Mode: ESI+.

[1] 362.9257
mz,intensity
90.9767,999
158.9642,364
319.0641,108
Likely inorganic or metal-containing ion. RT 457 s.

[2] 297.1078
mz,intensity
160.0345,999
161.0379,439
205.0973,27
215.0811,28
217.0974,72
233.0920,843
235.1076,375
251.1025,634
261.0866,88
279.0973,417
Likely formula C13H16N2O6 ([M+H]+, ion C13H17N2O6+). RT 457 s.
Structure candidates for C13H16N2O6 [M+H]+, most likely first: Cc1ncc(CO)c(C=NC(CCC(=O)O)C(=O)O)c1O 0.07; O=C(O)CCC(N=CC=C1C=C(C(=O)O)NCC1)C(=O)O 0.03; O=C(O)CCc1cnc(CCC(=O)O)c(CCC(=O)O)n1 (in silico) 0.03; something else 0.87
Peak assignments: 279.0973: C13H15N2O5+ (loss of H2O); 261.0866: C13H13N2O4+ (loss of 2 H2O); 251.1025: C12H15N2O4+ (loss of CH2O2); 235.1076: C12H15N2O3+ (loss of CH2O3); 233.0920: C12H13N2O3+ (loss of CH2O2 + H2O); 217.0974: C12H13N2O2+ (loss of CH4O4)

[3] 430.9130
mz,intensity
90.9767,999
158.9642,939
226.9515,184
Probably not a sample metabolite as such: salt cluster ion, C6H6O12Na7+. RT 458 s.

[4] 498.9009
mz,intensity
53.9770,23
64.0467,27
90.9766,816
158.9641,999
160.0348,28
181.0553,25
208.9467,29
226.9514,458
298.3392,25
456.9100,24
Probably not a sample metabolite as such: salt cluster ion, C7H3O10F6Na6+. RT 459 s.

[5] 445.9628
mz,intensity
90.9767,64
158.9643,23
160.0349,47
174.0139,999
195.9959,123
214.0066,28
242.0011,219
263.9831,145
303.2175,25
Unknown. RT 460 s.

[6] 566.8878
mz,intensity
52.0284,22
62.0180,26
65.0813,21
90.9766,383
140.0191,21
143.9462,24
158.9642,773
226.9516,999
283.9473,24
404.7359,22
Likely inorganic or metal-containing ion. RT 460 s.

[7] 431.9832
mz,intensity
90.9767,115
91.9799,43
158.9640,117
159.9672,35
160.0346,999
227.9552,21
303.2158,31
Not annotated. RT 460 s.

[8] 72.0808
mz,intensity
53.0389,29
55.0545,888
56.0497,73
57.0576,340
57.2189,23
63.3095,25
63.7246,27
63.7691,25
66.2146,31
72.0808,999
Likely formula C4H9N ([M+H]+, ion C4H10N+). RT 461 s.
Structure candidates, most likely first: Pyrrolidine, C1CCNC1 as [M+H]+ 0.42; 1-amino-2-methylpropan-2-ol, CC(C)(O)CN as [M+H-H2O]+ 0.05; something else 0.53
Peak assignments: 72.0808: C4H10N+ (precursor); 56.0497: C3H6N+ (loss of CH4); 55.0545: C4H7+ (loss of NH3)

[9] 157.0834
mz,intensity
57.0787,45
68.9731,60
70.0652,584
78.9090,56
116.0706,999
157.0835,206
By mass alone: 116.0706 C5H10NO2+. RT 461 s.

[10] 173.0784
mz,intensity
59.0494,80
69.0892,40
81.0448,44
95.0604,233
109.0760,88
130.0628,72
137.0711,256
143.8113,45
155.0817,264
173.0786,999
By mass alone: 109.0760 C6H9N2+, 95.0604 C5H7N2+, 81.0448 C4H5N2+, 59.0494 C3H7O+. RT 461 s.

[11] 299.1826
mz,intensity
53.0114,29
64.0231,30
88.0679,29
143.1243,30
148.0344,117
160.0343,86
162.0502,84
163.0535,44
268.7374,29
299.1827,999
Candidate ion formulas, none certain: C20H27S+ 0.26. RT 461 s.

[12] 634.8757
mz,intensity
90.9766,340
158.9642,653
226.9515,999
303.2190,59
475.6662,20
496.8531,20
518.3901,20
Likely inorganic or metal-containing ion. RT 462 s.

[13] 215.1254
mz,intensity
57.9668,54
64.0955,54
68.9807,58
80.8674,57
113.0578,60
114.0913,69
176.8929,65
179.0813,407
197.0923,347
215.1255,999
No confident match or formula. RT 463 s.

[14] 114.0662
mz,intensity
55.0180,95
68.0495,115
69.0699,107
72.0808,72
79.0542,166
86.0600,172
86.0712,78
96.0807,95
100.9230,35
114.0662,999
Likely formula C4H7N3O ([M+H]+, ion C4H8N3O+). RT 463 s.

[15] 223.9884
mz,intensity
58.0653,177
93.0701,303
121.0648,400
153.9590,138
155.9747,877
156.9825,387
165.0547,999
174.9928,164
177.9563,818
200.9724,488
Unknown. RT 463 s.

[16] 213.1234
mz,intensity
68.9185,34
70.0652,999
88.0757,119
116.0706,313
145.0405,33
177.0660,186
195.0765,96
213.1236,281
[M+H]+ of C10H16N2O3; probably Pro-Pro, O=C(O)C1CCCN1C(=O)C1CCCN1 or a near isomer. RT 463 s.
Structure candidates for C10H16N2O3 [M+H]+, most likely first: Pro-Pro, O=C(O)C1CCCN1C(=O)C1CCCN1 0.72; something else 0.28
Peak assignments: 213.1236: C10H17N2O3+ (precursor); 116.0706: C5H10NO2+ (loss of C5H7NO); 88.0757: C4H10NO+; 70.0652: C4H8N+

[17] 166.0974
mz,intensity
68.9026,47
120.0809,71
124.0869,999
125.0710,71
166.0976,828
Likely formula C8H11N3O ([M+H]+, ion C8H12N3O+). RT 465 s.
Peak assignments: 166.0976: C8H12N3O+ (precursor); 125.0710: C6H9N2O+ (loss of C2H3N); 124.0869: C6H10N3+ (loss of C2H2O)

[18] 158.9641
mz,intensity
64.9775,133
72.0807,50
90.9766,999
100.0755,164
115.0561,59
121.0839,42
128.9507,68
Likely inorganic or metal-containing ion. RT 466 s.

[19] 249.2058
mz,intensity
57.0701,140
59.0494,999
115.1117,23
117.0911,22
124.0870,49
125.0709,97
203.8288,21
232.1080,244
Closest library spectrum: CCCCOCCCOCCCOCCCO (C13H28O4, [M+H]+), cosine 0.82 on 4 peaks; too weak to name it. Candidate ion formulas, none certain: C13H29O4+ 0.60. The first would be C13H28O4 as [M+H]+. Under C13H29O4+: fragments: 59.0494 C3H7O+, 57.0701 C4H9+. RT 466 s.

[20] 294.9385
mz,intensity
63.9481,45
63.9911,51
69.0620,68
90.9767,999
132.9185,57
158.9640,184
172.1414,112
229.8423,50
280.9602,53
Likely inorganic or metal-containing ion. RT 467 s.

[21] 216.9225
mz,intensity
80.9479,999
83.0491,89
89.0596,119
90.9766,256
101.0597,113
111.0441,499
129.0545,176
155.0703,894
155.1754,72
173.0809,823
Probably not a sample metabolite as such: salt cluster ion, C2H2O4ClNa4+. RT 467 s.

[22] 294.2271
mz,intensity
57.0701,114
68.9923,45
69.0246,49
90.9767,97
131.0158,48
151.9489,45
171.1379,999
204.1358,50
Likely formula C14H28O5 ([M+NH4]+, ion C14H32NO5+). Much of the strong signal is not assigned to this ion. RT 468 s.

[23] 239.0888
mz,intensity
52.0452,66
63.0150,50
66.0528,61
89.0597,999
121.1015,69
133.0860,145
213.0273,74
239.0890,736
Likely formula C10H16O5 ([M+Na]+, ion C10H16NaO5+). Another ion of the same compound would help confirm this. RT 471 s.
Peak assignments: 239.0890: C10H16NaO5+ (precursor); 133.0860: C6H13O3+; 121.1015: C9H13+; 89.0597: C4H9O2+

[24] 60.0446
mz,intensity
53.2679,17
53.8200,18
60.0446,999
The ion is C2H6NO+. May be an in-source fragment. RT 472 s.

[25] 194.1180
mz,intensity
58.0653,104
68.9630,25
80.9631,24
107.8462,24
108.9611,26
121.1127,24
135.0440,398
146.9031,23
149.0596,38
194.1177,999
Tentative composition C11H16NO2+. RT 472 s.
Structure candidates for C11H15NO2 [M+H]+, most likely first: 1,3-Benzodioxolylbutanamine, CCC(N)Cc1ccc2c(c1)OCO2 0.12; something else 0.88
Peak assignments: 194.1177: C11H16NO2+ (precursor); 149.0596: C9H9O2+ (loss of C2H7N); 135.0440: C8H7O2+ (loss of C3H9N); 58.0653: C3H8N+

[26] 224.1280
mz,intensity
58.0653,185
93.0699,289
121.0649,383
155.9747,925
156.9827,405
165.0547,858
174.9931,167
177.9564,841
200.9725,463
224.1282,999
Tentative composition C12H18NO3+. Much of the strong signal is not assigned to this ion. RT 473 s.

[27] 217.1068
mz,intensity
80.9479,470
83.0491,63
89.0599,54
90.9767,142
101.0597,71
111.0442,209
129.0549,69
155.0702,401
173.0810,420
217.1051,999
By mass alone: 173.0810 C8H13O4+, 155.0702 C8H11O3+, 129.0549 C6H9O3+, 111.0442 C6H7O2+, 101.0597 C5H9O2+, 89.0599 C4H9O2+, 83.0491 C5H7O+. RT 474 s.

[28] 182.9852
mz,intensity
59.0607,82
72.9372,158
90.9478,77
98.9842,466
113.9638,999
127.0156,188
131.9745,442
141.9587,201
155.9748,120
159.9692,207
Likely inorganic or metal-containing ion. RT 475 s.

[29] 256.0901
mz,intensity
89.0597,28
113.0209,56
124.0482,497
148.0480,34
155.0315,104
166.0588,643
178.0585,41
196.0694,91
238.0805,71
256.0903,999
Tentative composition C8H15N3NaO5+. RT 478 s.
Peak assignments: 256.0903: C8H15N3NaO5+ (precursor); 238.0805: C8H13N3NaO4+ (loss of H2O); 196.0694: C6H11N3NaO3+ (loss of C2H4O2); 178.0585: C6H9N3NaO2+ (loss of C2H6O3); 166.0588: C5H9N3NaO2+ (loss of C3H6O3); 155.0315: C5H8NaO4+; 148.0480: C5H7N3NaO+; 124.0482: C3H7N3NaO+; 113.0209: C3H6NaO3+; 89.0597: C4H9O2+

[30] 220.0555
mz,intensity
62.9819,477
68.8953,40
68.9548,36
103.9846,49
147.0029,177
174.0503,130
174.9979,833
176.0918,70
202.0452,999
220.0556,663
Precursor loses H2O to 202.0452, C2H7N to 174.9979, CH2O2 to 174.0503. RT 478 s.

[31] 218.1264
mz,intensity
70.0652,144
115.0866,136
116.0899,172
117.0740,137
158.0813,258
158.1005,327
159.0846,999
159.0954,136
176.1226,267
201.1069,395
By mass alone: 158.0813 C7H12NO3+, 115.0866 C5H11N2O+, 70.0652 C4H8N+. RT 479 s.

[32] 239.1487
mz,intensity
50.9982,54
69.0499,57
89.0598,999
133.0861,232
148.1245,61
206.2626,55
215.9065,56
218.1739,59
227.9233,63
Likely pentaethylene glycol, OCCOCCOCCOCCOCCO (C10H22O6, [M+H]+). RT 487 s.
Structure candidates for C10H22O6 [M+H]+, most likely first: pentaethylene glycol, OCCOCCOCCOCCOCCO 0.77; something else 0.23
Peak assignments: 133.0861: C6H13O3+ (piece *CCOCCOCCO); 89.0598: C4H9O2+ (piece *CCOCCO)

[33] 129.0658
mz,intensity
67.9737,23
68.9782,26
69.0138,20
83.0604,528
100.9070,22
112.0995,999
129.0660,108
Likely formula C5H8N2O2 ([M+H]+, ion C5H9N2O2+). RT 487 s.

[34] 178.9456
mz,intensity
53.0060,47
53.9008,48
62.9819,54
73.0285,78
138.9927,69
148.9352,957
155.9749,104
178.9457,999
Likely inorganic or metal-containing ion. RT 488 s.

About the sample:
Organism or sample type: Komagataella phaffii
Instrument: Q Exactive HF
Study design: Untargeted HILIC LC-MS/MS metabolomics of the yeast Komagataella phaffii, acquired in positive ion mode on a Q Exactive HF. The dataset holds a single run and supports no comparison between groups.
Method: HILIC BEH Amide, positive mode, Q Exactive HF, ddMS2
Study: Komagataella phaffii metabolites BEH Amide 10mM HCOONH4 17min
